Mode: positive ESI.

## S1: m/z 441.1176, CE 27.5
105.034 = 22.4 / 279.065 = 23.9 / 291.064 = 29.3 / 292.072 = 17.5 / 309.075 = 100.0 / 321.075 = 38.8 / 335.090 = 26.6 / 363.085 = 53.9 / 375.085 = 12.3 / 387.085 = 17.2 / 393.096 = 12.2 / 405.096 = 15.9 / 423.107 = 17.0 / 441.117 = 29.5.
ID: Losses from the precursor: C6H10O5 to 279.065. Ion formula probably C23H21O9+.

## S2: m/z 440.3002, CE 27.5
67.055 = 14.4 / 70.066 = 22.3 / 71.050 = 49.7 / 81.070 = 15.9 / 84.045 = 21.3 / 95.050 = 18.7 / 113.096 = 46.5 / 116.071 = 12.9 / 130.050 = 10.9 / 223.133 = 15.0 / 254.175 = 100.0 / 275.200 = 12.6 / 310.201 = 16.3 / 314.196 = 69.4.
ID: Main product ions: 254.175 C14H24NO3+, 113.096 C7H13O+, 71.050 C4H7O+, 70.066 C4H8N+. Ion formula probably C24H42NO6+. Estimated probability 0.84.

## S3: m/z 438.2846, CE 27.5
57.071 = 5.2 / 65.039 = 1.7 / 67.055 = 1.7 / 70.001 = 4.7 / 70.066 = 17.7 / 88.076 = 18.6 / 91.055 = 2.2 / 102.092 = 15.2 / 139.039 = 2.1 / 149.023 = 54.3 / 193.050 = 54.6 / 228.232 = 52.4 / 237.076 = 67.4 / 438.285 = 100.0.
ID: Ion formula probably C24H40NO6+. Estimated probability 0.60.

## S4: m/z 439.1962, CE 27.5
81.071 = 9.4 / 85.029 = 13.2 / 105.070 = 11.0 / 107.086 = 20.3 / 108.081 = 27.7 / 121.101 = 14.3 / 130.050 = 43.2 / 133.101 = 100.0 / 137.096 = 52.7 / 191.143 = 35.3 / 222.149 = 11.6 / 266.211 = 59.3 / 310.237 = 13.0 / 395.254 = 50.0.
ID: Low-mass fragments fit 137.096 C9H13O+, 133.101 C10H13+, 130.050 C5H8NO3+. No formula scored well. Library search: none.

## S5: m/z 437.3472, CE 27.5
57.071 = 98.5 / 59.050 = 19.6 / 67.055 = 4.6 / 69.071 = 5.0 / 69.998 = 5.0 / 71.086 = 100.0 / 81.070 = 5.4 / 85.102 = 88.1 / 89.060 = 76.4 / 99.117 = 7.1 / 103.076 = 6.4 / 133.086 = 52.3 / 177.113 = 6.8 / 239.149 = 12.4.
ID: Main product ions: 133.086 C6H13O3+, 89.060 C4H9O2+, 85.102 C6H13+, 71.086 C5H11+, 59.050 C3H7O+, 57.071 C4H9+. [M+H]+ of C23H48O7; a weak lead is CCCCCCCCCCCOCCOCCOCCOCCOCCOCCO or something close to it. Likely class: Organooxygen compounds. Estimated probability 0.57.
Chance of each structure for C23H48O7 [M+H]+: CCCCCCCCCCCOCCOCCOCCOCCOCCOCCO, p=57%; other, p=43%

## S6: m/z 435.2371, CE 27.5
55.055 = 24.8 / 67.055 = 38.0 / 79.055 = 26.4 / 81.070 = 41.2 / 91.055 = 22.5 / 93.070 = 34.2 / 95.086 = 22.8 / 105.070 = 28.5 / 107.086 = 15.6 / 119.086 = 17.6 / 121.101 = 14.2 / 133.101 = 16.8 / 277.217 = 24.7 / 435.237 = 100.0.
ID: Fragment formulas: 81.070 C6H9+, 67.055 C5H7+. Ion formula probably C24H35O7+. Estimated probability 0.88.

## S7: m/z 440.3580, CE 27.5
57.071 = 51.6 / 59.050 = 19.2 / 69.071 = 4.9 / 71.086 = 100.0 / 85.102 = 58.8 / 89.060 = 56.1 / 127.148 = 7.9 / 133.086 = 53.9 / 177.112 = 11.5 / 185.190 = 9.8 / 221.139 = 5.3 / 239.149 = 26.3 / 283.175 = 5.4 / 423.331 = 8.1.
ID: Fragment formulas: 89.060 C4H9O2+, 85.102 C6H13+, 71.086 C5H11+. [M+NH4]+ of C22H46O7; a weak lead is CCCCCCCCCCOCCOCCOCCOCCOCCOCCO or something close to it. Likely class: Organooxygen compounds. Estimated probability 0.60.
Chance of each structure for C22H46O7 [M+NH4]+: CCCCCCCCCCOCCOCCOCCOCCOCCOCCO, p=60%; CC(C)CCCCCCCOCCOCCOCCOCCOCCOCCO, p=6%; other, p=34%

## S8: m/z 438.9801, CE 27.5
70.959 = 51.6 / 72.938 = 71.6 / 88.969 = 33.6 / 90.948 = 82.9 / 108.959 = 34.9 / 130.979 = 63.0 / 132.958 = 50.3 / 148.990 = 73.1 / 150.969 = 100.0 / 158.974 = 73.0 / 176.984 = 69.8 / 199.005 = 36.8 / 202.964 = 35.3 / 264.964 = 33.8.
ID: Reads as inorganic or metal-containing ion. Estimated probability 0.80.

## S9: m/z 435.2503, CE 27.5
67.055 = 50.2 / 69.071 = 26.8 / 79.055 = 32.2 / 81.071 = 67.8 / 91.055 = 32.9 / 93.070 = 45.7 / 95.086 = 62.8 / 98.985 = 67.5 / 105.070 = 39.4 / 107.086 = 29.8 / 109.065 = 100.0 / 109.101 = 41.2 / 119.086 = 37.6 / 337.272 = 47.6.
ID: Tentatively the lipid LPA 18:2 (C21H39O7P, [M+H]+). The call may need more than this one scan. Estimated probability 0.59.

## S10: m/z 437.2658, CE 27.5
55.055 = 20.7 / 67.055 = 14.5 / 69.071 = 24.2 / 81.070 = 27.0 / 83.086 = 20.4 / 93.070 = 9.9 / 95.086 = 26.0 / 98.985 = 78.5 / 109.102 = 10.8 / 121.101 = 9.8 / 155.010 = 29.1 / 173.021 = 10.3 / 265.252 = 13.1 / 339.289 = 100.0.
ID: Losses from the precursor: H3PO4 to 339.289. Assigned ions: 155.010 C3H8O5P+, 98.985 H4O4P+. Ion formula C21H42O7P+; adduct and structure open. Likely class: Glycerophospholipids. Estimated probability 1.00.

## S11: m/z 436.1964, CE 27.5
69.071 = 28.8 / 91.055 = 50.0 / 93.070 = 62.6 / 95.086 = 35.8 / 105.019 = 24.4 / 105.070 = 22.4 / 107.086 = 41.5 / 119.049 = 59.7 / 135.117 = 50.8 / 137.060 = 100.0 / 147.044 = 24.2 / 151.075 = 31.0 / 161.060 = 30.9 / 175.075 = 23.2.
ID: Fragment formulas: 137.060 C8H9O2+, 119.049 C8H7O+, 93.070 C7H9+. Ion formula probably C22H30NO8+. Estimated probability 0.83.

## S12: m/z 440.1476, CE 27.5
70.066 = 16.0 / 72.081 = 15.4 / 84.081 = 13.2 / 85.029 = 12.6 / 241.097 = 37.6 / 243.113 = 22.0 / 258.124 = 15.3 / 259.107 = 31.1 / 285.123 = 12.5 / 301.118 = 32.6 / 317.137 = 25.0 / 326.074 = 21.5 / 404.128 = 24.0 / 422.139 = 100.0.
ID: Losses from the precursor: H2O to 422.139, 2 H2O to 404.128. Fragment formulas: 422.139 C19H24N3O6S+, 301.118 C16H17N2O4+, 259.107 C14H15N2O3+, 241.097 C14H13N2O2+. C19H26N3O7S+; most likely C19H25N3O7S as [M+H]+. No structure assigned. Estimated probability 0.78.

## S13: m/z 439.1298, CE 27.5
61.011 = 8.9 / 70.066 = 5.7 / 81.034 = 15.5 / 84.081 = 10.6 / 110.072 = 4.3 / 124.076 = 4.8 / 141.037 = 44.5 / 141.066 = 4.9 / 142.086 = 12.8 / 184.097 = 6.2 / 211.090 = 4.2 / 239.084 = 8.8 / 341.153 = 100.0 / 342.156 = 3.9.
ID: Low-mass fragments fit 142.086 C7H12NO2+, 84.081 C5H10N+, 81.034 C5H5O+. No formula scored well. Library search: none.

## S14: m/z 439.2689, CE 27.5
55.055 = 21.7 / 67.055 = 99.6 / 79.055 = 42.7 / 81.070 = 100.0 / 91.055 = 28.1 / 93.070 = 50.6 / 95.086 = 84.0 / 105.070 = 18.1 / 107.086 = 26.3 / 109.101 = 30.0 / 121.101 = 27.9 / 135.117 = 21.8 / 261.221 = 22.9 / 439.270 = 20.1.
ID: Assigned ions: 109.101 C8H13+, 95.086 C7H11+, 93.070 C7H9+, 81.070 C6H9+, 79.055 C6H7+, 67.055 C5H7+. Ion formula probably C24H39O7+. Estimated probability 0.77.

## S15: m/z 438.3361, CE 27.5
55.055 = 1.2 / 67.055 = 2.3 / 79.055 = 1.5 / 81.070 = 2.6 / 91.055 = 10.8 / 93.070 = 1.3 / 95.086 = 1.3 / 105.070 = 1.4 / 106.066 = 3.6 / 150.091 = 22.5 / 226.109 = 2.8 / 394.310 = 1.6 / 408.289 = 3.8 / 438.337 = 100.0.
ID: Ranked ion formulas (unconfirmed): C29H44NO2+ 0.87. Assuming C29H44NO2+: peaks explained: 408.289 C27H38NO2+, 150.091 C9H12NO+, 106.066 C7H8N+, 91.055 C7H7+. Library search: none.

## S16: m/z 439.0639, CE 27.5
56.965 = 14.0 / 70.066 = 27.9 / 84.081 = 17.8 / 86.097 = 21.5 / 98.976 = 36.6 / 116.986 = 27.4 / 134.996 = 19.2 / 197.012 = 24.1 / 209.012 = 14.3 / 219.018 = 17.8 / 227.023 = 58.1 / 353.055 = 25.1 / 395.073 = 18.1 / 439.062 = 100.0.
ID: Low-mass fragments fit 86.097 C5H12N+, 84.081 C5H10N+. No formula scored well. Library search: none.

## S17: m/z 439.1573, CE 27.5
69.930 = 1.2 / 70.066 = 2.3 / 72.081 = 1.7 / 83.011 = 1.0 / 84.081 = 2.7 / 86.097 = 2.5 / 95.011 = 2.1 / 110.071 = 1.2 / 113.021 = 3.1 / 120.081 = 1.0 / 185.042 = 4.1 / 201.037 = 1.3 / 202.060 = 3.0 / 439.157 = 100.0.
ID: Low-mass fragments fit 110.071 C5H8N3+, 86.097 C5H12N+, 84.081 C5H10N+. No formula scored well. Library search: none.

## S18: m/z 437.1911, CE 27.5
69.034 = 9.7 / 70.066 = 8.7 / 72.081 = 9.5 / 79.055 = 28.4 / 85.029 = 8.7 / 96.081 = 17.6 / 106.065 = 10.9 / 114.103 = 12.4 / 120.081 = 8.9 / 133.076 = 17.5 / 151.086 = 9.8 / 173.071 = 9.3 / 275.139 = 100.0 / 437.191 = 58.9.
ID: Losses from the precursor: C6H10O5 to 275.139. Low-mass fragments fit 133.076 C8H9N2+, 96.081 C6H10N+, 79.055 C6H7+. No formula scored well. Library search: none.

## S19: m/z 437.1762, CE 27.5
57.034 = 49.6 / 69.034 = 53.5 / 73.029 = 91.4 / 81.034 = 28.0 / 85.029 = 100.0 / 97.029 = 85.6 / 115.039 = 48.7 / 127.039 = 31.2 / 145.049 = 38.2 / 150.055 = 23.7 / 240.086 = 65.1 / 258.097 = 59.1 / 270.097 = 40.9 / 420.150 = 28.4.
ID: Losses from the precursor: NH3 to 420.150. Main product ions: 258.097 C11H16NO6+, 240.086 C11H14NO5+, 97.029 C5H5O2+, 85.029 C4H5O2+, 73.029 C3H5O2+, 69.034 C4H5O+. C17H29N2O11+; most likely C17H25NO11 as [M+NH4]+. No structure assigned. Estimated probability 0.79.

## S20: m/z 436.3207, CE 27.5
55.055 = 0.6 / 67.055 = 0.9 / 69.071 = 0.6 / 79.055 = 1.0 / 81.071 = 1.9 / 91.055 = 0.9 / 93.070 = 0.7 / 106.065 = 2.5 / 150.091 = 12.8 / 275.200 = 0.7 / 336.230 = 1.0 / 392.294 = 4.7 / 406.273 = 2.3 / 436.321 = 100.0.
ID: Main product ions: 150.091 C9H12NO+, 106.065 C7H8N+. Ion formula probably C29H42NO2+. Estimated probability 0.61.

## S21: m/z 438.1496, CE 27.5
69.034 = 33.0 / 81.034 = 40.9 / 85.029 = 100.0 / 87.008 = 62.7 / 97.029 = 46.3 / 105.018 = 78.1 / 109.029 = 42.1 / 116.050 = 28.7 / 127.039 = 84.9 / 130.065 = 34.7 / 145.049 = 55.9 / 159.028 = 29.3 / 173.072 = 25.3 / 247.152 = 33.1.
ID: Low-mass fragments fit 127.039 C6H7O3+, 105.018 C3H5O4+, 85.029 C4H5O2+. No formula scored well. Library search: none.

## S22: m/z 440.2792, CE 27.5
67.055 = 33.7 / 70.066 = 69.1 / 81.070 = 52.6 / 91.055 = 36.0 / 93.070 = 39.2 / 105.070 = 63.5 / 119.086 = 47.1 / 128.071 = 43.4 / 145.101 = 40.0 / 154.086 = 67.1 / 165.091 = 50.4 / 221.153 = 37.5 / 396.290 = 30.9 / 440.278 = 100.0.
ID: Losses from the precursor: CO2 to 396.290. Low-mass fragments fit 154.086 C8H12NO2+, 105.070 C8H9+, 81.070 C6H9+. No formula scored well. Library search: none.

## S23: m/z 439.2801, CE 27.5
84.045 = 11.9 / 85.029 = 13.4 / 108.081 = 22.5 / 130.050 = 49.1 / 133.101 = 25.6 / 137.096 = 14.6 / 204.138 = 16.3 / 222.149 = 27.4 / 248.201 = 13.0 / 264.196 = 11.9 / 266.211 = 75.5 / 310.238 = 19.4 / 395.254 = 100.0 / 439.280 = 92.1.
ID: Losses from the precursor: C5H7NO3 to 310.238. Main product ions: 395.254 C21H35N2O5+, 266.211 C16H28NO2+, 222.149 C13H20NO2+, 130.050 C5H8NO3+. Ion formula probably C23H39N2O6+. Estimated probability 0.53.

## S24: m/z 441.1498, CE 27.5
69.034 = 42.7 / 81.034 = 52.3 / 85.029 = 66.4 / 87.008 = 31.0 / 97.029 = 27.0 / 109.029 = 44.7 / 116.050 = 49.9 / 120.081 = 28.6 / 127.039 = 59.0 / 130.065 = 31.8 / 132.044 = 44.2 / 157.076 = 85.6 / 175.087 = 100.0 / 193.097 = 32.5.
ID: Low-mass fragments fit 157.076 C10H9N2+, 127.039 C6H7O3+, 85.029 C4H5O2+. Ranked ion formulas (unconfirmed): C19H25N2O10+ 0.77. If right, neutral C19H24N2O10, [M+H]+. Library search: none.

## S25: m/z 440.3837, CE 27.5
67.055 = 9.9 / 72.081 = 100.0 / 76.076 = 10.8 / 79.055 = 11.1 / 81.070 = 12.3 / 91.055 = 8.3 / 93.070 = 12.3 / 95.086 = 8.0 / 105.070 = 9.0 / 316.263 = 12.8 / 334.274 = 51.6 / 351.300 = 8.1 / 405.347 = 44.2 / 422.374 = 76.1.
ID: Losses from the precursor: H2O to 422.374, H2O + NH3 to 405.347. Low-mass fragments fit 93.070 C7H9+, 81.070 C6H9+, 79.055 C6H7+. No formula scored well. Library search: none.

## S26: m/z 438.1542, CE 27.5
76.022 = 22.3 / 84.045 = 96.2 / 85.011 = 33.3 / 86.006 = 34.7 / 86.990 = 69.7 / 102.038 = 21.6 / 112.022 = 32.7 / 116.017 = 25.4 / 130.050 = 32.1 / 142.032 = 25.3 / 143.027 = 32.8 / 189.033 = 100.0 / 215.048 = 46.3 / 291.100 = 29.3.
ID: Fragments: 189.033 C6H9N2O3S+, 84.045 C4H6NO+. C16H28N3O9S+; most likely C16H27N3O9S as [M+H]+. No structure assigned. Estimated probability 0.77.

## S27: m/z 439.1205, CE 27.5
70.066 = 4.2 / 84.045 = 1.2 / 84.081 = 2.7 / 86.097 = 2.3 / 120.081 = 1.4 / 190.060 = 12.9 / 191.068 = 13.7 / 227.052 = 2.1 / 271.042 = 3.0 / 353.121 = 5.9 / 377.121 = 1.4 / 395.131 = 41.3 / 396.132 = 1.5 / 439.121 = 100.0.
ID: Losses from the precursor: CO2 to 395.131, C3H2O3 to 353.121. Low-mass fragments fit 86.097 C5H12N+. No formula scored well. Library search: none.

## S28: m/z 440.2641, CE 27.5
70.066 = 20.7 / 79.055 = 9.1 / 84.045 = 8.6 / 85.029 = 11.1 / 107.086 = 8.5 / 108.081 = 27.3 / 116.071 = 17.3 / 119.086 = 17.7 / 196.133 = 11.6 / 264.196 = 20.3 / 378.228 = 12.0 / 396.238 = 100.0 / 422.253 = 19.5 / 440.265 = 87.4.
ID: Fragments: 108.081 C7H10N+, 70.066 C4H8N+. Ion formula probably C23H38NO7+. Estimated probability 0.78.

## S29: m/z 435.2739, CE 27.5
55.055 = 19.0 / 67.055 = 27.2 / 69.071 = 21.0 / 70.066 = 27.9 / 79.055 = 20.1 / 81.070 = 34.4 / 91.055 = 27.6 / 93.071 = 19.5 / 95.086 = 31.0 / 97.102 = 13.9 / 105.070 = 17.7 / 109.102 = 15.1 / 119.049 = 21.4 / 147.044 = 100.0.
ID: Low-mass fragments fit 95.086 C7H11+, 91.055 C7H7+, 81.070 C6H9+. No formula scored well. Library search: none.

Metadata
Study organism: Passiflora edulis
Acquired on: Q Exactive
Dataset: Reference metabolome of Passiflora edulis, several tissues, redundant spectra removed
